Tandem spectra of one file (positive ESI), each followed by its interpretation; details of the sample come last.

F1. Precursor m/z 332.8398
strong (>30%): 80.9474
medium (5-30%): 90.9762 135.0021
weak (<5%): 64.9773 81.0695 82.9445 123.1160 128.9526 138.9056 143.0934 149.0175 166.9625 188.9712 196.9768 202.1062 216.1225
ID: Reads as inorganic or metal-containing ion. (p = 0.80). Elutes at 8.5 min.

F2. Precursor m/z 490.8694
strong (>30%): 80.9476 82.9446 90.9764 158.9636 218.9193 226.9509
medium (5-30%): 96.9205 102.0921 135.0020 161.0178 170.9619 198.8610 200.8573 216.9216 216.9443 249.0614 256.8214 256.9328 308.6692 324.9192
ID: Reads as inorganic or metal-containing ion. (p = 0.80). Elutes at 8.5 min.

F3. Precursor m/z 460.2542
strong (>30%): 123.1164 [C9H15+] 216.1226 [C10H18NO4+] 246.1331 [C11H20NO5+] 460.2539 [C22H38NO9+ (precursor)]
medium (5-30%): 102.0910 [C5H12NO+] 115.0386 [C5H7O3+] 145.0491 [C6H9O4+] 149.0448 [C5H9O5+] 159.0647 [C7H11O4+] 167.0546 [C5H11O6+] 176.0915 [C7H14NO4+] 189.0748 [C8H13O5+] 221.0848 222.0848 225.0426 226.0423 239.0941 320.1334 [C13H22NO8+] 360.1649 [C16H26NO8+]
weak (<5%): 73.0468 81.0695 [C6H9+] 184.1691 [C11H22NO+] 202.1081 216.1466 240.0952 272.1483 [C13H22NO5+] 299.0602 300.0613
ID: C22H38NO9+; most likely C22H37NO9 as [M+H]+. No structure assigned. This scan alone may not settle the call. (p = 0.81). Elutes at 8.7 min.
Structure candidates for C22H37NO9 [M+H]+, most likely first: COC(=O)CCC(=O)OC1CC(C)(C)N(CCOC(=O)CCC(=O)OCCO)C(C)(C)C1 (in silico) 0.15 | none of these 0.85

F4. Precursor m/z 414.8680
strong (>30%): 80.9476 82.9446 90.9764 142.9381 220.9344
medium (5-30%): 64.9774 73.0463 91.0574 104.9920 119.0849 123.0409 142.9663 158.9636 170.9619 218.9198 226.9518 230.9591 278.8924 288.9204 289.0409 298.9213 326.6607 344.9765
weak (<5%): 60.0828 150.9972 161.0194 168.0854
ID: Reads as inorganic or metal-containing ion. (p = 0.80). Elutes at 8.5 min.

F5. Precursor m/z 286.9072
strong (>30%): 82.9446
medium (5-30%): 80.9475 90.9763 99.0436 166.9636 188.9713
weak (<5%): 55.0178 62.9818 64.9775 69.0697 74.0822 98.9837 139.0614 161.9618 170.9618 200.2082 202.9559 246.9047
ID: Reads as inorganic or metal-containing ion. (p = 0.80). Elutes at 8.5 min.

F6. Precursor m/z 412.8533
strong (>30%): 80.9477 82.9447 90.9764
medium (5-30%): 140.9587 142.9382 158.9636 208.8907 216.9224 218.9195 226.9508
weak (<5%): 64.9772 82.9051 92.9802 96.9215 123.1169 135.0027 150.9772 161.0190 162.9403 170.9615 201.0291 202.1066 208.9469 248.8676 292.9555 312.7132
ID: Reads as inorganic or metal-containing ion. (p = 0.80). Elutes at 8.8 min.

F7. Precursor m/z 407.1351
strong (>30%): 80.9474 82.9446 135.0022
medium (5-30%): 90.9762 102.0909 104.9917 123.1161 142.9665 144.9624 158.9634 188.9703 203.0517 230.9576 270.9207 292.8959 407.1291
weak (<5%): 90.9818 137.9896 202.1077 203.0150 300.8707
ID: Low-mass fragments fit 123.1161 C9H15+, 102.0909 C5H12NO+. No formula scored well. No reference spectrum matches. Elutes at 8.5 min.

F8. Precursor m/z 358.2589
strong (>30%): 99.0437 [C5H7O2+]
medium (5-30%): 55.0177 [C3H3O+] 102.0909 [C5H12NO+] 123.1164 [C9H15+] 144.1015 [C7H14NO2+] 144.1378 [C8H18NO+] 258.1695 [C13H24NO4+] 269.1380 358.2581 [C19H36NO5+ (precursor)]
weak (<5%): 57.0699 81.0698 83.0854 95.0855 101.0235 143.0939 145.0507 158.1175 201.1108 202.1066 216.1207 218.1383 [C10H20NO4+] 225.1113
ID: Ion formula probably C19H36NO5+. (p = 0.81). Elutes at 8.5 min.

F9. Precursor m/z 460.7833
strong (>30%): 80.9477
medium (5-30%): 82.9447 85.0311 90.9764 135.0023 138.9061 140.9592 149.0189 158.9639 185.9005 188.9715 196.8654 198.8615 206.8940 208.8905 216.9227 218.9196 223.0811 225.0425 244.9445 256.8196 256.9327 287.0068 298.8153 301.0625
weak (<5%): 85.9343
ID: Reads as inorganic or metal-containing ion. (p = 0.80). Elutes at 8.7 min.

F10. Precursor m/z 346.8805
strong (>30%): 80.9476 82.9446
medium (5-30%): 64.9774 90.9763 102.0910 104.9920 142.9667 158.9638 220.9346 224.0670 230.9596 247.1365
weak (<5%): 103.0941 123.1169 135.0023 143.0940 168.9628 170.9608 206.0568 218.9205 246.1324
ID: Reads as inorganic or metal-containing ion. (p = 0.80). Elutes at 8.7 min.

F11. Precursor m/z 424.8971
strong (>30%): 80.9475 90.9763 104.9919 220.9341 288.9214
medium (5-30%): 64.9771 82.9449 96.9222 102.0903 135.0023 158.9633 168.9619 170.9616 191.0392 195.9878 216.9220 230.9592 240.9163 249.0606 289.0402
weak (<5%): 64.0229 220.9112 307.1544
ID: Reads as inorganic or metal-containing ion. (p = 0.80). Elutes at 8.5 min.

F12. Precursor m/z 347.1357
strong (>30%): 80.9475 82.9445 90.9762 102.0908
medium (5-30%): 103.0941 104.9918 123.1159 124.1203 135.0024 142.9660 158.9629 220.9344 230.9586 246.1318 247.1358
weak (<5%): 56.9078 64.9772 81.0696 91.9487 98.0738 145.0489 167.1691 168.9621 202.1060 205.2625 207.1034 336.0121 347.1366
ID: Ion formula probably C16H19N4O5+. The call may need more than this one scan. Some main peaks are unassigned, so the spectrum may be mixed. Elutes at 8.6 min.

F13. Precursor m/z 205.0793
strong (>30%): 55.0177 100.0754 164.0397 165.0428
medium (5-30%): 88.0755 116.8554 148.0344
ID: No formula scored well. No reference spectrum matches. Elutes at 8.6 min.

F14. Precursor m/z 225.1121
strong (>30%): 55.0176 [C3H3O+] 81.0695 [C6H9+] 104.9919 105.0331 [C7H5O+]
medium (5-30%): 62.9814 79.0538 [C6H7+] 80.9475 116.9917 147.0439 [C9H7O2+] 209.0117
weak (<5%): 53.0384 55.0541 57.0697 [C4H9+] 68.9967 69.0696 95.0849 105.0694 109.1007 204.0716
ID: C12H17O4+; most likely C12H16O4 as [M+H]+. No structure assigned. (p = 0.96). Elutes at 8.5 min.

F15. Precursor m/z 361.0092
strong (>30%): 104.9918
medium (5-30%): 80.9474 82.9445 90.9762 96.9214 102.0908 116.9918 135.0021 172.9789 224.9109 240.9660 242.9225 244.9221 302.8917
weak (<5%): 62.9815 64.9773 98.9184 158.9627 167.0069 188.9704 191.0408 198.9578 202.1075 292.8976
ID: Reads as inorganic or metal-containing ion. (p = 0.80). Elutes at 8.6 min.

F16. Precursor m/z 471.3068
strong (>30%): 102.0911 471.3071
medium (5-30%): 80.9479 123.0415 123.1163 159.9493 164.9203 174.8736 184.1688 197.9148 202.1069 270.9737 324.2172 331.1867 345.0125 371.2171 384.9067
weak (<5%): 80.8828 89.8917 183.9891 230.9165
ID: Low-mass fragments fit 123.1163 C9H15+, 102.0911 C5H12NO+. Ranked ion formulas (unconfirmed): C24H43N2O7+ 0.18. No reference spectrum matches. Elutes at 8.5 min.

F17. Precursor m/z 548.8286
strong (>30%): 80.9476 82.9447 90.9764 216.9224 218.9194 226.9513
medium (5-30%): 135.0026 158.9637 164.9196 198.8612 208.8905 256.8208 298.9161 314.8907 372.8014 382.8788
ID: Reads as inorganic or metal-containing ion. (p = 0.80). Elutes at 8.5 min.

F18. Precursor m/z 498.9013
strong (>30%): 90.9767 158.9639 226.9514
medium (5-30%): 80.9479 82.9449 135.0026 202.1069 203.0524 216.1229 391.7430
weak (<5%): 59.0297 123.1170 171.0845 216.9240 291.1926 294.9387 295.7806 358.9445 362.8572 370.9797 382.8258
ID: Reads as salt cluster ion (C7H3O10F6Na6+). (p = 0.96). Elutes at 8.6 min.

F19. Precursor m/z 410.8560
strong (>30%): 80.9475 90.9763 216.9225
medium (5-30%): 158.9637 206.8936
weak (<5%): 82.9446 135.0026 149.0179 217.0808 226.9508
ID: Reads as inorganic or metal-containing ion. (p = 0.80). Elutes at 8.5 min.

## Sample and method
Sample origin: Homo sapiens
MS platform: Orbitrap Eclipse
Sample metadata: material: plasma (NIST SRM 1950 reference material)
Title: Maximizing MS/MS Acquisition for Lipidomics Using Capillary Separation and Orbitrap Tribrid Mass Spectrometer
